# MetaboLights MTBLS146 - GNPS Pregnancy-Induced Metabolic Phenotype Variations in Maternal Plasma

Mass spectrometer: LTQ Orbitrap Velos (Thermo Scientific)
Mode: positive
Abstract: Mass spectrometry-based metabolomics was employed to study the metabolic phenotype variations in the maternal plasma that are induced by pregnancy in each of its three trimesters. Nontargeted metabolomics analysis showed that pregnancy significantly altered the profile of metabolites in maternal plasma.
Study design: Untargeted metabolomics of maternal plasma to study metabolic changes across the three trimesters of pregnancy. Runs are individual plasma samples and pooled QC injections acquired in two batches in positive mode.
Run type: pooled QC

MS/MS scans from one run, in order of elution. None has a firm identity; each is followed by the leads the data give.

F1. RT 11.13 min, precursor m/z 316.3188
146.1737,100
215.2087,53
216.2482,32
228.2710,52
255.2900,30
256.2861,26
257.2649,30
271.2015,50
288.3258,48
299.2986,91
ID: Ion formula probably C19H42NO2+. This scan alone may not settle the call. Some main peaks are unassigned, so the spectrum may be mixed.

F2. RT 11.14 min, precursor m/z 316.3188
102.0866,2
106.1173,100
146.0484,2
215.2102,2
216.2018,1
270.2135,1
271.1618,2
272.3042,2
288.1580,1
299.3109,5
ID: Ion formula probably C19H42NO2+. This scan alone may not settle the call. Some main peaks are unassigned, so the spectrum may be mixed.

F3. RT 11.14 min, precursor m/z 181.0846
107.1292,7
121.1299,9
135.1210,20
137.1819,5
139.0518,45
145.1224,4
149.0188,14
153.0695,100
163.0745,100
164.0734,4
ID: Ion formula probably C10H13O3+. This scan alone may not settle the call. Some main peaks are unassigned, so the spectrum may be mixed.

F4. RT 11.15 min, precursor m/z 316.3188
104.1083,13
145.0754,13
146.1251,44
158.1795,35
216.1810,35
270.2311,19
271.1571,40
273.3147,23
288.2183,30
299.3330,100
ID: Ion formula probably C19H42NO2+. This scan alone may not settle the call. Some main peaks are unassigned, so the spectrum may be mixed.

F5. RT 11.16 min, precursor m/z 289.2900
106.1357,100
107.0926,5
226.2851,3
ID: Ion formula probably C17H38NO2+. What was isolated is the M+1 isotope of that ion.

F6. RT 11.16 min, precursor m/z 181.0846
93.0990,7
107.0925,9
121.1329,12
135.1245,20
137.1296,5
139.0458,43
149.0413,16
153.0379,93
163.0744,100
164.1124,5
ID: Ion formula probably C10H13O3+. This scan alone may not settle the call. Some main peaks are unassigned, so the spectrum may be mixed.

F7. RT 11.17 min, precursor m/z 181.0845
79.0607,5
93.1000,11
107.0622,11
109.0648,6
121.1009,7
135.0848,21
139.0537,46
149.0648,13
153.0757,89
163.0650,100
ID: Ion formula probably C10H13O3+. This scan alone may not settle the call. Some main peaks are unassigned, so the spectrum may be mixed.

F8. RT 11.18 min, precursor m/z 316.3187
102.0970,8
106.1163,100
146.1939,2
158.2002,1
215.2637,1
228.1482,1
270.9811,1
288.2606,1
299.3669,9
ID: Ion formula probably C19H42NO2+. This scan alone may not settle the call. Some main peaks are unassigned, so the spectrum may be mixed.

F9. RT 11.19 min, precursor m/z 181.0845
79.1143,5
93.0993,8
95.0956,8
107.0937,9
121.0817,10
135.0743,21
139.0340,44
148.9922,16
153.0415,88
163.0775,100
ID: Ion formula probably C10H13O3+. This scan alone may not settle the call. Some main peaks are unassigned, so the spectrum may be mixed.

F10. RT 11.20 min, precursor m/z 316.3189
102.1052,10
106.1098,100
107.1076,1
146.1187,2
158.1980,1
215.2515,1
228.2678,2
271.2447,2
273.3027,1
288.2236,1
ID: Ion formula probably C19H42NO2+. This scan alone may not settle the call. Some main peaks are unassigned, so the spectrum may be mixed.

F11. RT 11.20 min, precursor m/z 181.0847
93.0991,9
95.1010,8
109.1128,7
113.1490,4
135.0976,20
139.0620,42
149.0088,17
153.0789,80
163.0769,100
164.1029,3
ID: Ion formula probably C10H13O3+. This scan alone may not settle the call. Some main peaks are unassigned, so the spectrum may be mixed.

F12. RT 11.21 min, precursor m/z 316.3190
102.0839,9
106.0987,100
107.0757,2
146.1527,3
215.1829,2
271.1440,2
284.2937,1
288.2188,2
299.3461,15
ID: Ion formula probably C19H42NO2+. This scan alone may not settle the call. Some main peaks are unassigned, so the spectrum may be mixed.

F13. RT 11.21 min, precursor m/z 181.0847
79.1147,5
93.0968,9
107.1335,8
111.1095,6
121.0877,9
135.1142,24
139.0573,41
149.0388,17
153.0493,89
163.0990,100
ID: Ion formula probably C10H13O3+. This scan alone may not settle the call. Some main peaks are unassigned, so the spectrum may be mixed.

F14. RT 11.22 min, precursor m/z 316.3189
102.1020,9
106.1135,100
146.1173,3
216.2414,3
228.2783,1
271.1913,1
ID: Ion formula probably C19H42NO2+. This scan alone may not settle the call. Some main peaks are unassigned, so the spectrum may be mixed.

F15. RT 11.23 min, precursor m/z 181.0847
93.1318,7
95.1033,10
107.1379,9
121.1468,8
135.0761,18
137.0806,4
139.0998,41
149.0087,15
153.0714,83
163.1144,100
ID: Ion formula probably C10H13O3+. This scan alone may not settle the call. Some main peaks are unassigned, so the spectrum may be mixed.

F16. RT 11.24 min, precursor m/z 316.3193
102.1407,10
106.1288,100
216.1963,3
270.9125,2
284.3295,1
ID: Ion formula probably C19H42NO2+. This scan alone may not settle the call. Some main peaks are unassigned, so the spectrum may be mixed.

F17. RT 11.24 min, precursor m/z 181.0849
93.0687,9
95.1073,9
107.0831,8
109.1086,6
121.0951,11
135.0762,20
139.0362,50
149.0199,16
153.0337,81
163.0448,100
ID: Ion formula probably C10H13O3+. This scan alone may not settle the call. Some main peaks are unassigned, so the spectrum may be mixed.

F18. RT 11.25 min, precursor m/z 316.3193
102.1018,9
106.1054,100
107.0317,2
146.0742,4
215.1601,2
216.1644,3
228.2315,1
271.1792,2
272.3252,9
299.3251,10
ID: Ion formula probably C19H42NO2+. This scan alone may not settle the call. Some main peaks are unassigned, so the spectrum may be mixed.

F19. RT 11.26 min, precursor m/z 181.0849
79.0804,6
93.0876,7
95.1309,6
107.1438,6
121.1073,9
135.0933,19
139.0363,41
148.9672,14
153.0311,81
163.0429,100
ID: Ion formula probably C10H13O3+. This scan alone may not settle the call. Some main peaks are unassigned, so the spectrum may be mixed.

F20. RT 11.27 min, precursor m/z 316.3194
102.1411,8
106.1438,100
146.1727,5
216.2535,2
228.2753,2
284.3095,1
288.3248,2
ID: Ion formula probably C19H42NO2+. This scan alone may not settle the call. Some main peaks are unassigned, so the spectrum may be mixed.

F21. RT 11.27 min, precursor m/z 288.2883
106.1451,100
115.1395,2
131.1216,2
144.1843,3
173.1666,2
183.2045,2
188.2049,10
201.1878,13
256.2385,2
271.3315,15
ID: Ion formula probably C17H38NO2+. This scan alone may not settle the call. Some main peaks are unassigned, so the spectrum may be mixed.

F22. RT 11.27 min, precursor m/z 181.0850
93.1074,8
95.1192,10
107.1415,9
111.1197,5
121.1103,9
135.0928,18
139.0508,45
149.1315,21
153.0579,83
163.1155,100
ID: Ion formula probably C10H13O3+. This scan alone may not settle the call. Some main peaks are unassigned, so the spectrum may be mixed.

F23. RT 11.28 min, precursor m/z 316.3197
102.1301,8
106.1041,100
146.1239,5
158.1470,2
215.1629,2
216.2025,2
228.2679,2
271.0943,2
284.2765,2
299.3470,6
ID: Ion formula probably C19H42NO2+. This scan alone may not settle the call. Some main peaks are unassigned, so the spectrum may be mixed.

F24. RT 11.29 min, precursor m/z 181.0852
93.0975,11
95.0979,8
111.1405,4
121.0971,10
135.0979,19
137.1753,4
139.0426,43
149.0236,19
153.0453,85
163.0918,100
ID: Ion formula probably C10H13O3+. This scan alone may not settle the call. Some main peaks are unassigned, so the spectrum may be mixed.

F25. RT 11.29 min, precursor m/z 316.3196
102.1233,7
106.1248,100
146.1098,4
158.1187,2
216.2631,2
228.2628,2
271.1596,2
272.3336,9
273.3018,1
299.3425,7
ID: Ion formula probably C19H42NO2+. This scan alone may not settle the call. Some main peaks are unassigned, so the spectrum may be mixed.

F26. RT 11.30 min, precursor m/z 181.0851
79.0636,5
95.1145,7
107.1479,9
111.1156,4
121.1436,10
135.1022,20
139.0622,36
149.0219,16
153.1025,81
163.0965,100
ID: Ion formula probably C10H13O3+. This scan alone may not settle the call. Some main peaks are unassigned, so the spectrum may be mixed.

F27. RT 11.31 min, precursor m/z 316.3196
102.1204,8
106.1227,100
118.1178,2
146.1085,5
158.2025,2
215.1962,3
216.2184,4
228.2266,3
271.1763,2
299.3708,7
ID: Ion formula probably C19H42NO2+. This scan alone may not settle the call. Some main peaks are unassigned, so the spectrum may be mixed.

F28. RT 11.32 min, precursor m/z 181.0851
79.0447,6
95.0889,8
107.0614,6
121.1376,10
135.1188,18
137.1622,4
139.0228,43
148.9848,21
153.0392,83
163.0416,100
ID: Ion formula probably C10H13O3+. This scan alone may not settle the call. Some main peaks are unassigned, so the spectrum may be mixed.

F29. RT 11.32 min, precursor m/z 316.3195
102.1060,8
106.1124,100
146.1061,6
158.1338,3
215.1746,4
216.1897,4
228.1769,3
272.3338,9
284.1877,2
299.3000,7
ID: Ion formula probably C19H42NO2+. This scan alone may not settle the call. Some main peaks are unassigned, so the spectrum may be mixed.

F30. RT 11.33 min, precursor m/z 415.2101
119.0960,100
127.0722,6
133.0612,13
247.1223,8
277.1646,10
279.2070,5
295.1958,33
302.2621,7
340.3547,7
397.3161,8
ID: Ion formula probably C22H32NaO6+. This scan alone may not settle the call. Some main peaks are unassigned, so the spectrum may be mixed.
